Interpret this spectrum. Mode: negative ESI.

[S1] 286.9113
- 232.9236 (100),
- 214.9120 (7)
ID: Reads as inorganic or metal-containing ion. A better scan would help confirm this. Estimated probability 0.78. Eluted at 5.4 min. CE 30.

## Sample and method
Species: Homo sapiens
MS platform: Thermo Q Exactive Plus Orbitrap
Preparation in this study: 20 uL jejunum supernatant, biphasic liquid-liquid extraction; HILIC and CSH LC-MS/MS in positive and negative modes on Q Exactive Plus; MS-DIAL processing.
Time: time point 1
Material: jejunum lumen supernatant
Method: CSH, negative mode
Run details: factor: Time point 1
Dataset: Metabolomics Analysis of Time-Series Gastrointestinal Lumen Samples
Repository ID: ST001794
